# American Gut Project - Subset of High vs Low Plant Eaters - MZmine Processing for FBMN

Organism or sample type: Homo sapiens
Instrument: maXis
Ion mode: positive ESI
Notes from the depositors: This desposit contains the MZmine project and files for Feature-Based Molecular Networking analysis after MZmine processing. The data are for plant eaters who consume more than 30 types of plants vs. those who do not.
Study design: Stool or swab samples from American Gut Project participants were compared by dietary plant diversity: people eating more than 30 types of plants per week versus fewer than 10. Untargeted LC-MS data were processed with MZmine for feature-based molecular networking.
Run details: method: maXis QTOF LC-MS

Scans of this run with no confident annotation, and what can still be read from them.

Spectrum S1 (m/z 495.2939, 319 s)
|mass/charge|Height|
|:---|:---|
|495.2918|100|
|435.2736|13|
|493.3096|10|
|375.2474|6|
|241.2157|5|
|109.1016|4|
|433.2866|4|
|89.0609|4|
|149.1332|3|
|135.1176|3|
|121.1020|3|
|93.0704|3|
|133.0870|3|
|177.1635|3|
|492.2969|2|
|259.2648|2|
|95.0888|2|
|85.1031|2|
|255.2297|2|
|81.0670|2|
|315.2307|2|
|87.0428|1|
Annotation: Tentative composition C25H44NaO8+. This scan alone may not settle the call.

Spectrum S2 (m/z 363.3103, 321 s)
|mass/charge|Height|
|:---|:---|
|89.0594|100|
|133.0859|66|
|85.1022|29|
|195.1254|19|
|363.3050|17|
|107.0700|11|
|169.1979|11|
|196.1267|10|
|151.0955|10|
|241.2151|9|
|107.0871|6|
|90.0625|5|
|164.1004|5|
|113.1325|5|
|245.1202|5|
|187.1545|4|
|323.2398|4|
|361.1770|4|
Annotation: Low-mass fragments fit 133.0859 C6H13O3+, 107.0700 C4H11O3+, 89.0594 C4H9O2+. Commonly read as 133.0859 (polyethylene glycol unit), 89.0594 (polyethylene glycol unit), though other structures fit. Candidate ion formulas, none certain: C20H43O5+ (35% of fragment height). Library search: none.

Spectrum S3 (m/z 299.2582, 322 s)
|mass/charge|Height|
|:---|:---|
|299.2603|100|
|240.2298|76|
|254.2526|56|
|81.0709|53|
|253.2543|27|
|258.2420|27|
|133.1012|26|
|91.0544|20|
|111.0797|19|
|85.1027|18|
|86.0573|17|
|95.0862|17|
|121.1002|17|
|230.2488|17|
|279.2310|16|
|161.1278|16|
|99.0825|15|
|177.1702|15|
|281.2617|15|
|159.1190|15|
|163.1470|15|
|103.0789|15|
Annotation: Low-mass fragments fit 95.0862 C7H11+, 91.0544 C7H7+. Commonly read as 91.0544 (benzyl or tropylium), though other structures fit. No confident formula. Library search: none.

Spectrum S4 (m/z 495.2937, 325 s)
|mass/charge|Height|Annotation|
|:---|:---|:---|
|495.2926|100|precursor|
|227.2010|24|C14H27O2+|
|493.3123|15||
|435.2719|13|C23H40NaO6+ loss of C2H4O2|
|375.2484|4||
|121.1023|4||
|95.0859|4|C7H11+|
|93.0706|3|C7H9+|
|81.0710|3||
|436.2735|3||
|119.0842|2||
|433.2884|2||
|149.1302|2||
|233.2252|2||
|109.0997|2||
|79.0562|2||
|433.2415|2||
|437.2694|2||
|123.1210|2||
|227.1696|2||
|213.1471|1|C10H22NaO3+|
|229.2092|1||
Annotation: Tentative composition C25H44NaO8+. This scan alone may not settle the call.

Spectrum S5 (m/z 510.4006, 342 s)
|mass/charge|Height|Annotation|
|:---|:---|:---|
|255.2318|100|C16H31O2+|
|256.2350|16||
Annotation: [M+NH4]+ of C26H52O8; a weak lead is CCCCCCCCCCCCCC(=O)OCCOCCOCCOCCOCCOCCO or something close to it. Class: Fatty Acyls.
Structure candidates for C26H52O8 [M+NH4]+, most likely first: CCCCCCCCCCCCCC(=O)OCCOCCOCCOCCOCCOCCO, p=0.60; not listed, p=0.40

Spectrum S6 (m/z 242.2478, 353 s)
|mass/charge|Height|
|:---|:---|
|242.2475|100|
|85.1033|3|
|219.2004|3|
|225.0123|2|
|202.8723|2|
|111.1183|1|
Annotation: Tentative composition C15H32NO+. This scan alone may not settle the call.

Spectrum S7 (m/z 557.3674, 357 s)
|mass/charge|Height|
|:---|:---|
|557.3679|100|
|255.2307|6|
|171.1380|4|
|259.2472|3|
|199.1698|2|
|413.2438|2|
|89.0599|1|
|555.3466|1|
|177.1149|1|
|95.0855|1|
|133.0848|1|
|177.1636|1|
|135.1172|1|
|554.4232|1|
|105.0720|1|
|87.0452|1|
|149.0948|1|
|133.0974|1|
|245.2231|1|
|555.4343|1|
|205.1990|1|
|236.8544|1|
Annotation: The ion is C28H54NaO9+. This scan alone may not settle the call.

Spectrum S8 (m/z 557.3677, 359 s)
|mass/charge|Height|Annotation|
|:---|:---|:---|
|557.3654|100|precursor|
|255.2330|5|C16H31O2+|
|133.0841|2||
|259.2408|2||
|555.3467|2||
|81.0702|1|C6H9+|
|89.0603|1|C4H9O2+|
|123.1162|1|C9H15+|
|171.1372|1|C10H19O2+|
|245.2240|1||
|119.0855|1|C9H11+|
|173.1378|1||
|413.2501|1|C20H38NaO7+|
|317.2863|1||
|159.1152|1||
|227.1958|1||
|149.1313|1||
|87.0460|1||
|85.1020|1|C6H13+|
|107.0838|1||
|146.0919|1||
|95.0855|1|C7H11+|
Annotation: [M+Na]+ of C28H54O9; a weak lead is CCCCCCCCCCCCCCCC(=O)OCCOCCOCCOCCOCCOCC(=O)O or something close to it. This scan alone may not settle the call.
Structure candidates for C28H54O9 [M+Na]+, most likely first: CCCCCCCCCCCCCCCC(=O)OCCOCCOCCOCCOCCOCC(=O)O, p=0.51; not listed, p=0.49

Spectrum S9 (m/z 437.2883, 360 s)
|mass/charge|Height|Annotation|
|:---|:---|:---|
|437.2885|100|precursor|
|377.2663|19|C21H38NaO4+ loss of C2H4O2|
|95.0858|5|C7H11+|
|149.1329|5|C11H17+|
|109.0998|4||
|98.9834|4||
|225.8696|3||
|435.2636|3||
|378.2698|3||
|81.0710|2||
|279.2426|2||
|141.1239|2||
|317.2471|2|C21H33O2+|
|399.3198|2||
|91.0520|2||
|317.1681|2||
|318.2540|2||
|121.1024|2||
|261.2548|2||
|308.2368|2||
|151.1465|2||
|163.1494|2||
Annotation: Tentative composition C23H42NaO6+. This scan alone may not settle the call.

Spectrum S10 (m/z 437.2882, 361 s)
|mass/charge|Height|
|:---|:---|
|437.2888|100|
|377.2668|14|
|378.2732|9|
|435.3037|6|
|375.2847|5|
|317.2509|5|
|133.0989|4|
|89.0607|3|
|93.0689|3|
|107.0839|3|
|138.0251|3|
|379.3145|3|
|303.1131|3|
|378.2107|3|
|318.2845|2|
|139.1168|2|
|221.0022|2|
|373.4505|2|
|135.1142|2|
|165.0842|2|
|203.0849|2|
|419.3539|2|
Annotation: Tentative composition C23H42NaO6+. This scan alone may not settle the call.

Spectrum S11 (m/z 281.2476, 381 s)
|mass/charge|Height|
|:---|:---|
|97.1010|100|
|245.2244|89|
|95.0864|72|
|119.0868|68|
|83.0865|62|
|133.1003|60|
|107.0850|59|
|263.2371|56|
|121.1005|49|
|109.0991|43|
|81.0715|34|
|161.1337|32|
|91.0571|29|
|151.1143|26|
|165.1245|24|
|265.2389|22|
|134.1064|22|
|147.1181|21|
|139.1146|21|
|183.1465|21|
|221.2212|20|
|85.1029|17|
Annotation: The ion is C18H33O2+. This scan alone may not settle the call.

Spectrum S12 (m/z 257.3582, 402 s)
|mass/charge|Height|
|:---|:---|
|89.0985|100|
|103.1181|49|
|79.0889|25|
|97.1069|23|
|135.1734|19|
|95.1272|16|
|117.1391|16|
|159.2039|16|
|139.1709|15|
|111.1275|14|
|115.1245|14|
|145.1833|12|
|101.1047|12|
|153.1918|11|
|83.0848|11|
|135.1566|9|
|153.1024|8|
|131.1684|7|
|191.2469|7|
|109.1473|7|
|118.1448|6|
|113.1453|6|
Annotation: No confident formula. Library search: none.

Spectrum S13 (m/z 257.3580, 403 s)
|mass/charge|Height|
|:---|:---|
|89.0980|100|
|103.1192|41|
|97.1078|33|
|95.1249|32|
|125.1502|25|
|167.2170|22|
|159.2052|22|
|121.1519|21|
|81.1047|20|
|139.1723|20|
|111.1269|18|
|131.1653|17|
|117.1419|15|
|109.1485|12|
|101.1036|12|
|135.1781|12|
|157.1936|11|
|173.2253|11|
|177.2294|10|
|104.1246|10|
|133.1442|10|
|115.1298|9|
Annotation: No confident formula. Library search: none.

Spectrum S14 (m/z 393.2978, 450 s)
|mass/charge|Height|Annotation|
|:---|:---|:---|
|393.2978|100|precursor|
|149.0219|19||
|281.1773|3||
|150.0293|3||
|391.3102|3||
|95.0861|2|C7H11+|
|123.1171|2|C9H15+|
|167.0350|2||
|239.0450|1||
|87.0442|1|C4H7O2+|
|129.0702|1|C10H9+|
|177.1668|1||
|227.1997|1|C14H27O2+|
|261.1638|1||
|213.1678|1||
|131.0774|1||
|355.2688|1||
|81.0712|1||
|343.3456|1||
|148.8304|1||
|145.1024|1||
|187.1470|1||
Annotation: Ion C22H42NaO4+, likely [M+Na]+ of C22H42O4; structure open. This scan alone may not settle the call.
Structure candidates for C22H42O4 [M+Na]+, most likely first: Dioctyl adipate, CCCCCCCCOC(=O)CCCCC(=O)OCCCCCCCC, p=0.16; not listed, p=0.84

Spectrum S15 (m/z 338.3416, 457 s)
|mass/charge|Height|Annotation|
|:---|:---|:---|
|338.3420|100|precursor|
|321.3139|28|C22H41O+ loss of NH3|
|303.3046|23|C22H39+ loss of H2O + NH3|
|83.0859|15|C6H11+|
|97.1010|13|C7H13+|
|95.0863|10|C7H11+|
|128.1059|9||
|135.1162|8|C10H15+|
|111.1174|8|C8H15+|
|149.1335|7||
|97.0662|7||
|156.1375|7|C9H18NO+|
|100.0761|6|C5H10NO+|
|114.0899|6||
|322.3138|6||
|85.1017|6|C6H13+|
|121.1011|6|C9H13+|
|142.1214|6||
|304.3119|5||
|163.1484|5|C12H19+|
|93.0694|5|C7H9+|
|268.2625|5|C17H34NO+ loss of C5H10|
Annotation: A weak lead: FA 22:1 amide, C22H43NO, [M+H]+.

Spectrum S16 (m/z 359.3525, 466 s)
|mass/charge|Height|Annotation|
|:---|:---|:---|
|107.0704|100|C4H11O3+|
|89.0602|91||
|357.3229|33||
|357.2710|27||
|85.1028|18||
|125.1342|16||
|227.2045|14||
|113.1306|12||
|99.1196|11||
|111.1157|11||
|85.0633|10||
|355.6801|9||
|195.1406|9||
|127.1448|8||
|151.1472|7||
|222.1570|7||
|108.0748|7||
|159.1190|6||
|276.2796|6||
|125.0953|6|C8H13O+|
|243.1699|6||
|145.0788|5||
Annotation: Ion C22H47O3+, likely [M+H]+ of C22H46O3; structure open. This scan alone may not settle the call.
Structure candidates for C22H46O3 [M+H]+, most likely first: 2-(2-octadecoxyethoxy)ethanol, CCCCCCCCCCCCCCCCCCOCCOCCO, p=0.39; 2-[2-(16-methylheptadecoxy)ethoxy]ethanol, CC(C)CCCCCCCCCCCCCCCOCCOCCO, p=0.04; not listed, p=0.57

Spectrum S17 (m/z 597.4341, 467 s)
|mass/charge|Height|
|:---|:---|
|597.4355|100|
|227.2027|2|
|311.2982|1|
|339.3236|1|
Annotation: Tentative composition C32H62NaO8+.

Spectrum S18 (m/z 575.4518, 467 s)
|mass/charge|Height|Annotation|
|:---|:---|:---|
|199.1691|100|C12H23O2+|
|227.2002|96|C14H27O2+|
|228.2036|13||
|200.1728|8||
|255.2313|7|C16H31O2+|
|171.1367|6||
|339.3247|5|C22H43O2+|
Annotation: Likely CCCCCCCCCCCC(=O)OCCOCCOCCOCCOCCOC(=O)CCCCCCCCC or a close isomer (C32H62O8, [M+H]+). Class: Glycerolipids.
Structure candidates for C32H62O8 [M+H]+, most likely first: CCCCCCCCCCCC(=O)OCCOCCOCCOCCOCCOC(=O)CCCCCCCCC, p=0.71; not listed, p=0.29

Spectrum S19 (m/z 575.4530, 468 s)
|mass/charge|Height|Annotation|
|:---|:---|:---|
|227.2005|100|C14H27O2+|
|199.1691|89|C12H23O2+|
|255.2318|22|C16H31O2+|
|171.1380|18|C10H19O2+|
|228.2029|13||
|200.1722|10||
Annotation: Likely CCCCCCCCCCCC(=O)OCCOCCOCCOCCOCCOC(=O)CCCCCCCCC or a close isomer (C32H62O8, [M+H]+). Class: Glycerolipids.
Structure candidates for C32H62O8 [M+H]+, most likely first: CCCCCCCCCCCC(=O)OCCOCCOCCOCCOCCOC(=O)CCCCCCCCC, p=0.71; not listed, p=0.29

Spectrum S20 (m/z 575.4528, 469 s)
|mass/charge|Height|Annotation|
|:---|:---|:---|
|171.1383|100|C10H19O2+|
|255.2315|95|C16H31O2+|
|227.2006|75|C14H27O2+|
|199.1690|70|C12H23O2+|
|256.2350|14||
|228.2043|13||
|200.1726|10||
|172.1421|7||
Annotation: Tentative composition C32H63O8+.
Structure candidates for C32H62O8 [M+H]+, most likely first: CCCCCCCCCCCCCC(=O)OCCOCCOCCOCCOCCOC(=O)CCCCCCC (in silico), p=0.16; not listed, p=0.84

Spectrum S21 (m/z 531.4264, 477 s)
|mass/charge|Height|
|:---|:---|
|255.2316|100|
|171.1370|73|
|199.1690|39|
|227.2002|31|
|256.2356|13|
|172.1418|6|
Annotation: Candidate ion formulas, none certain: C31H55N4O3+ (66% of fragment height). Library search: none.

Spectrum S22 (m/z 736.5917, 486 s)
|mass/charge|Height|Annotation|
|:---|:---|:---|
|227.2009|100|C14H27O2+|
|283.2646|36||
|171.1378|33|C10H19O2+|
|736.5956|29|precursor|
|228.2049|17||
|255.2321|7|C16H31O2+|
|199.1697|7|C12H23O2+|
|284.2663|7||
Annotation: Ion C40H82NO10+, likely [M+NH4]+ of C40H78O10; structure open. Class: Glycerolipids. This scan alone may not settle the call.
Structure candidates for C40H78O10 [M+NH4]+, most likely first: CCCCCCCCCCCCCC(=O)OCCOCCOCCOCCOCCOCCOCCOC(=O)CCCCCCCCCCC (in silico), p=0.15; not listed, p=0.85
